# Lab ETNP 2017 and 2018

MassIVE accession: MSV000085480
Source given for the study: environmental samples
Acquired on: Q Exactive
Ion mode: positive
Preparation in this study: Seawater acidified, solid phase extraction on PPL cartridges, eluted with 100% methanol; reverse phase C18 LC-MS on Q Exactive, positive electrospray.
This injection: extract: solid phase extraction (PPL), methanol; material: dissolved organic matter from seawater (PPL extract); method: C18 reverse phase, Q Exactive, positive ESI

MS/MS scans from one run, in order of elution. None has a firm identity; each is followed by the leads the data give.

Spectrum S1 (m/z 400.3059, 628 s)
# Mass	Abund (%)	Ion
83.0857	8	C6H11+
89.0599	39
101.0962	9	C6H13O+
121.0649	58	C8H9O+
133.0861	21
165.0913	36	C10H13O2+
199.0732	28
200.0767	13
209.1175	10	C12H17O3+
271.1543	100	C14H23O5+
300.1653	12
359.1467	11
372.2541	17
383.2802	8	C22H39O5+ (NH3 lost)
Annotation: [M+NH4]+ of C22H38O5; a weak lead is Triton X-45(n=4), CC(C)(C)CC(C)(C)c1ccc(OCCOCCOCCOCCO)cc1 or something close to it. Estimated probability 0.51.
Ranked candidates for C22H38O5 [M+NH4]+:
- Triton X-45(n=4), CC(C)(C)CC(C)(C)c1ccc(OCCOCCOCCOCCO)cc1 35%
- none of these 65%

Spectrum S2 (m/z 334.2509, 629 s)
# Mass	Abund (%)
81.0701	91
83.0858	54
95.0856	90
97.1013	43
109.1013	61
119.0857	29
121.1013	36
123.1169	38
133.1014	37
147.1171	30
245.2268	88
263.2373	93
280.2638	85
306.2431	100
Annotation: Fragments with one fitting formula: 147.1171 C11H15+, 133.1014 C10H13+, 123.1169 C9H15+, 121.1013 C9H13+, 119.0857 C9H11+, 109.1013 C8H13+, 97.1013 C7H13+, 95.0856 C7H11+, 83.0858 C6H11+, 81.0701 C6H9+.

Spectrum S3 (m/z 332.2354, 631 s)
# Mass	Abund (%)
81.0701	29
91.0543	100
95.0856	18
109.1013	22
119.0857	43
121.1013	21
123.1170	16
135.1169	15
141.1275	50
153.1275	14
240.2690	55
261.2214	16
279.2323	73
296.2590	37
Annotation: Mass differences fit HCl to 296.2590. Fragments with one fitting formula: 153.1275 C10H17O+, 141.1275 C9H17O+, 135.1169 C10H15+, 123.1170 C9H15+, 121.1013 C9H13+, 119.0857 C9H11+, 109.1013 C8H13+, 95.0856 C7H11+, 91.0543 C7H7+, 81.0701 C6H9+.

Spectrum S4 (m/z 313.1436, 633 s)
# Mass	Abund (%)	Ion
81.0701	6	C6H9+
91.0544	100	C7H7+
95.0856	5	C7H11+
109.1012	6	C8H13+
149.0236	47	C8H5O3+
235.2055	4
253.1954	4
263.2009	20
Annotation: [M+H]+ of C19H20O4; a weak lead is Benzyl butyl phthalate, CCCCOC(=O)c1ccccc1C(=O)OCc1ccccc1 or something close to it. Estimated probability 0.65.
Ranked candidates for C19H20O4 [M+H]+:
- Benzyl butyl phthalate, CCCCOC(=O)c1ccccc1C(=O)OCc1ccccc1 13%
- none of these 87%

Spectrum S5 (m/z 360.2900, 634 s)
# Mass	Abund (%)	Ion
95.0857	5	C7H11+
100.1122	25	C6H14N+
105.0336	6	C7H5O+
107.0493	13	C7H7O+ hydroxybenzyl
109.1012	5	C8H13+
149.0601	5	C9H9O2+
153.0549	6
163.0759	16	C10H11O2+
166.0864	11	C9H12NO2+
171.0658	14
248.1649	92	C15H22NO2+
304.2275	100	C19H30NO2+ (C4H8 lost)
319.2250	4
360.2939	19	C23H38NO2+ precursor
Annotation: Likely CC(C)(C)c1cc(CCC(=O)NC2CCCCC2)cc(C(C)(C)C)c1O (C23H37NO2, [M+H]+). Likely class: Benzene and substituted derivatives. Estimated probability 0.73.
Ranked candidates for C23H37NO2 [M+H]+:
- CC(C)(C)c1cc(CCC(=O)NC2CCCCC2)cc(C(C)(C)C)c1O 73%
- none of these 27%

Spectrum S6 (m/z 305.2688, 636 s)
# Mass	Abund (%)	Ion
81.0702	7	C6H9+
85.1014	25	C6H13+
89.0599	100
95.0858	9	C7H11+
107.0705	13	C4H11O3+
109.1011	8	C8H13+
121.1013	8	C9H13+
123.1172	7	C9H15+
133.0862	11
149.1329	6	C11H17+
151.0968	30	C6H15O4+
269.2258	7
287.2014	7
287.2374	19
Annotation: [M+H]+ of C17H36O4; a weak lead is 2-[2-(2-undecoxyethoxy)ethoxy]ethanol, CCCCCCCCCCCOCCOCCOCCO or something close to it. Likely class: Organooxygen compounds. Estimated probability 0.67.
Ranked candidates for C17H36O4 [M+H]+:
- 2-[2-(2-undecoxyethoxy)ethoxy]ethanol, CCCCCCCCCCCOCCOCCOCCO 67%
- 2-[2-[2-(8-methyldecoxy)ethoxy]ethoxy]ethanol, CCC(C)CCCCCCCOCCOCCOCCO 3%
- none of these 30%

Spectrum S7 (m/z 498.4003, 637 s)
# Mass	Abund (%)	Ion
85.1014	21	C6H13+
89.0599	100	C4H9O2+
99.1170	4	C7H15+
117.0911	5	C6H13O2+
133.0861	56	C6H13O3+
177.1124	15	C8H17O4+
243.2322	5	C15H31O2+
327.2018	8	C14H31O8+
481.3738	12	C25H53O8+ (NH3 lost)
Annotation: [M+NH4]+ of C25H52O8; a weak lead is CCCCCCCCCCCOCCOCCOCCOCCOCCOCCOCCO or something close to it. Estimated probability 0.56.
Ranked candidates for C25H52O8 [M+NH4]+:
- CCCCCCCCCCCOCCOCCOCCOCCOCCOCCOCCO 56%
- none of these 44%

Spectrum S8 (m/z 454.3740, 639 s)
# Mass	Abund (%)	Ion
85.1014	21	C6H13+
89.0599	100	C4H9O2+
133.0860	52	C6H13O3+
177.1124	15	C8H17O4+
243.2322	7	C15H31O2+
283.1756	15	C12H27O7+
437.3479	18	C23H49O7+ (NH3 lost)
Annotation: [M+NH4]+ of C23H48O7; a weak lead is CCCCCCCCCCCOCCOCCOCCOCCOCCOCCO or something close to it. Likely class: Organooxygen compounds. Estimated probability 0.66.
Ranked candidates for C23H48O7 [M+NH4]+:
- CCCCCCCCCCCOCCOCCOCCOCCOCCOCCO 66%
- none of these 34%

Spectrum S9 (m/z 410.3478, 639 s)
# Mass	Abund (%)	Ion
85.1014	21	C6H13+
89.0598	100
133.0860	55
151.0966	4	C6H15O4+
177.1123	10
239.1492	21	C10H23O6+
243.2320	5
393.3215	22	C21H45O6+ (NH3 lost)
Annotation: [M+NH4]+ of C21H44O6; a weak lead is 2-[2-[2-[2-(2-undecoxyethoxy)ethoxy]ethoxy]ethoxy]ethanol, CCCCCCCCCCCOCCOCCOCCOCCOCCO or something close to it. Estimated probability 0.66.
Ranked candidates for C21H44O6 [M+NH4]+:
- 2-[2-[2-[2-(2-undecoxyethoxy)ethoxy]ethoxy]ethoxy]ethanol, CCCCCCCCCCCOCCOCCOCCOCCOCCO 66%
- CC(C)CCCCCCCCOCCOCCOCCOCCOCCO 5%
- none of these 29%

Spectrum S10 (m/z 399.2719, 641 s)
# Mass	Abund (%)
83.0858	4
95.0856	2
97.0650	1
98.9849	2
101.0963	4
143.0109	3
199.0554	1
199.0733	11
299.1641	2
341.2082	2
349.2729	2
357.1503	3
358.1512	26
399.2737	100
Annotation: Tentative composition C20H40NaO6+. This ion alone may not settle the call.

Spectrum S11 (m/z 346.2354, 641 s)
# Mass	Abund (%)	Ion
81.0703	3	C6H9+
95.0856	2	C7H11+
103.0754	3	C5H11O2+
109.1015	4	C8H13+
184.1023	2
219.1747	30	C15H23O+
262.1835	2
346.2355	100	C19H33NNaO3+ precursor
Annotation: Tentative composition C19H33NNaO3+. Estimated probability 0.54.
Ranked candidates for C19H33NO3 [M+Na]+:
- 4-[[bis(2-hydroxyethyl)amino]methyl]-2,6-ditert-butylphenol, CC(C)(C)c1cc(CN(CCO)CCO)cc(C(C)(C)C)c1O 20%
- CCC(C)CCCCCCCCC(=O)C1=C(O)C(C)N(C)C1=O 4%
- none of these 76%

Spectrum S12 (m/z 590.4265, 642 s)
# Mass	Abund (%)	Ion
85.1014	22	C6H13+
87.0443	15	C4H7O2+
89.0599	100
121.0649	28	C8H9O+
133.0861	70
147.0807	11	C10H11O+
149.0963	9	C10H13O+
165.0913	19	C10H13O2+
177.1126	19
209.1174	6	C12H17O3+
247.2061	25	C17H27O+
291.2323	39	C19H31O2+
447.2601	7	C22H39O9+
573.4010	12	C31H57O9+ (NH3 lost)
Annotation: [M+NH4]+ of C31H56O9; a weak lead is CCCCCCCCCc1ccc(OCCOCCOCCOCCOCCOCCOCCOCCO)cc1 or something close to it. Likely class: Phenol ethers. Estimated probability 0.52.
Ranked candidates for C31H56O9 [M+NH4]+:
- CCCCCCCCCc1ccc(OCCOCCOCCOCCOCCOCCOCCOCCO)cc1 30%
- CCCCCCC(C)(C)c1ccc(OCCOCCOCCOCCOCCOCCOCCOCCO)cc1 20%
- none of these 50%

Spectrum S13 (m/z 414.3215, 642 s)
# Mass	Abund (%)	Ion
85.1014	24	C6H13+
89.0599	54
93.0700	10	C7H9+
121.0649	79	C8H9O+
133.0861	28
147.0806	6	C10H11O+
165.0913	49	C10H13O2+
177.1125	6
183.1018	5	C10H15O3+
209.1175	13	C12H17O3+
247.2060	6
271.1544	100	C14H23O5+
291.2323	5
397.2955	7	C23H41O5+ (NH3 lost)
Annotation: Ion C23H44NO5+, likely [M+NH4]+ of C23H40O5; structure open. Estimated probability 1.00.
Ranked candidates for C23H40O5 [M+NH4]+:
- CCCCCCC(C)(C)c1ccc(OCCOCCOCCOCCO)cc1 30%
- none of these 70%

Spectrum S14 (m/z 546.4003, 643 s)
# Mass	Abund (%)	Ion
85.1014	23	C6H13+
87.0442	9	C4H7O2+
89.0599	100
121.0649	36	C8H9O+
133.0860	68
147.0806	12	C10H11O+
149.0963	8	C10H13O+
165.0912	25	C10H13O2+
177.1125	17
209.1176	12	C12H17O3+
247.2060	24	C17H27O+
291.2322	34	C19H31O2+
403.2328	16	C20H35O8+
529.3741	15	C29H53O8+ (NH3 lost)
Annotation: [M+NH4]+ of C29H52O8; a weak lead is CCCCCCCCCc1ccc(OCCOCCOCCOCCOCCOCCOCCO)cc1 or something close to it. Estimated probability 0.52.
Ranked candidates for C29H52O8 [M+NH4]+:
- CCCCCCCCCc1ccc(OCCOCCOCCOCCOCCOCCOCCO)cc1 22%
- CCCCCCC(C)(C)c1ccc(OCCOCCOCCOCCOCCOCCOCCO)cc1 18%
- none of these 60%

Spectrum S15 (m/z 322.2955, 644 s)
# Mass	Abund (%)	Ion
83.0857	6	C6H11+
85.1014	18	C6H13+
89.0599	100
107.0704	9	C4H11O3+
133.0861	21
151.0967	88	C6H15O4+
154.0864	23
181.1225	12
236.1648	10
266.1754	6
305.2698	12	C17H37O4+ (NH3 lost)
Annotation: [M+NH4]+ of C17H36O4; a weak lead is 2-[2-(2-undecoxyethoxy)ethoxy]ethanol, CCCCCCCCCCCOCCOCCOCCO or something close to it. Estimated probability 0.52.
Ranked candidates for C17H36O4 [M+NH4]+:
- 2-[2-(2-undecoxyethoxy)ethoxy]ethanol, CCCCCCCCCCCOCCOCCOCCO 31%
- 2-[2-[2-(9-methyldecoxy)ethoxy]ethoxy]ethanol, CC(C)CCCCCCCCOCCOCCOCCO 7%
- 2-[2-[2-(8-methyldecoxy)ethoxy]ethoxy]ethanol, CCC(C)CCCCCCCOCCOCCOCCO 5%
- none of these 57%
